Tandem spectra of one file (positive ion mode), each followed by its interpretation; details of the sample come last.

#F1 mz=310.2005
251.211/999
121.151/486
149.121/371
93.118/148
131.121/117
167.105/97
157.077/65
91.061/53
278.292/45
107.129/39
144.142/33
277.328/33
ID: Ion formula C15H29NNaO4+; adduct and structure open. Another ion of the same compound would help confirm this. Eluted at 10.3 min.

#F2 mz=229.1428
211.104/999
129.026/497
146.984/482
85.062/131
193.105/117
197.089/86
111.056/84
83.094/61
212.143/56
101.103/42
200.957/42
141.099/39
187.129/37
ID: Ion formula probably C12H21O4+. A better scan would help confirm this. Much of the strong signal is not assigned to this ion. Eluted at 10.3 min.

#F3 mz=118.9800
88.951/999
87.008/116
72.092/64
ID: Reads as inorganic or metal-containing ion. A better scan would help confirm this. (p = 0.78). Eluted at 10.4 min.

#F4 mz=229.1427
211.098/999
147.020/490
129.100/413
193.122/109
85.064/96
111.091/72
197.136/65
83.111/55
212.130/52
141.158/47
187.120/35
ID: Ion formula probably C12H21O4+. A better scan would help confirm this. Much of the strong signal is not assigned to this ion. Eluted at 10.4 min.

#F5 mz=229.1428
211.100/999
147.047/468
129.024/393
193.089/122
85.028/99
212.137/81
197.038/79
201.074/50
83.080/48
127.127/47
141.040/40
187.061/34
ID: Ion formula probably C12H21O4+. A better scan would help confirm this. Much of the strong signal is not assigned to this ion. Eluted at 10.4 min.

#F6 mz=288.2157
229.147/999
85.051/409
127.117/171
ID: Ion formula probably C15H30NO4+. A better scan would help confirm this. Much of the strong signal is not assigned to this ion. Eluted at 10.4 min.

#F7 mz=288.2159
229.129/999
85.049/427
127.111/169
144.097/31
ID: Ion formula probably C15H30NO4+. A better scan would help confirm this. Much of the strong signal is not assigned to this ion. Eluted at 10.4 min.

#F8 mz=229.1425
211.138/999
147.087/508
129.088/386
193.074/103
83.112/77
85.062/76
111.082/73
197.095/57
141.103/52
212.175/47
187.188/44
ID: Ion formula probably C12H21O4+. A better scan would help confirm this. Much of the strong signal is not assigned to this ion. Eluted at 10.4 min.

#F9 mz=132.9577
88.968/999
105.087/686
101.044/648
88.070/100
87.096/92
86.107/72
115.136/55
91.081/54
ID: Reads as inorganic or metal-containing ion. A better scan would help confirm this. (p = 0.67). Eluted at 10.4 min.

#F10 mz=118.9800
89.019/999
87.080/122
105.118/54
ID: Reads as inorganic or metal-containing ion. A better scan would help confirm this. (p = 0.78). Eluted at 10.4 min.

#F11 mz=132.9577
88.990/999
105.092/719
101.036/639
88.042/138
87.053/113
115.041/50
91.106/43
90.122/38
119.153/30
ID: Reads as inorganic or metal-containing ion. A better scan would help confirm this. (p = 0.73). Eluted at 10.3 min.

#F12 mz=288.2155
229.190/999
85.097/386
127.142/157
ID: Ion formula probably C15H30NO4+. A better scan would help confirm this. Much of the strong signal is not assigned to this ion. Eluted at 10.4 min.

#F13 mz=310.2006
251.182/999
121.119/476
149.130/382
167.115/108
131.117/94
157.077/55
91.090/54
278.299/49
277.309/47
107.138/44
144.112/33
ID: Ion formula probably C15H29NNaO4+. Another ion of the same compound would help confirm this. Much of the strong signal is not assigned to this ion. Eluted at 10.4 min.

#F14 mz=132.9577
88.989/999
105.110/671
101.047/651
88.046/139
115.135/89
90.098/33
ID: Reads as inorganic or metal-containing ion. A better scan would help confirm this. (p = 0.66). Eluted at 10.4 min.

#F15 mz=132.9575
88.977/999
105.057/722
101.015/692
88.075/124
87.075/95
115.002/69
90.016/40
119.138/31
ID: Reads as inorganic or metal-containing ion. A better scan would help confirm this. (p = 0.78). Eluted at 10.4 min.

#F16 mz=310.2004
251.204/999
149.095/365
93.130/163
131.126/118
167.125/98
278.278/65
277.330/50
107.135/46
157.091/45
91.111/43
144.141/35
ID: Ion formula probably C15H29NNaO4+. Another ion of the same compound would help confirm this. Much of the strong signal is not assigned to this ion. Eluted at 10.4 min.

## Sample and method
Sample origin: Homo sapiens
MS platform: LTQ Orbitrap Velos (Thermo Scientific)
Preparation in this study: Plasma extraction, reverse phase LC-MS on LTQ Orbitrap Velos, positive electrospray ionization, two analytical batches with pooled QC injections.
Material: maternal plasma
Data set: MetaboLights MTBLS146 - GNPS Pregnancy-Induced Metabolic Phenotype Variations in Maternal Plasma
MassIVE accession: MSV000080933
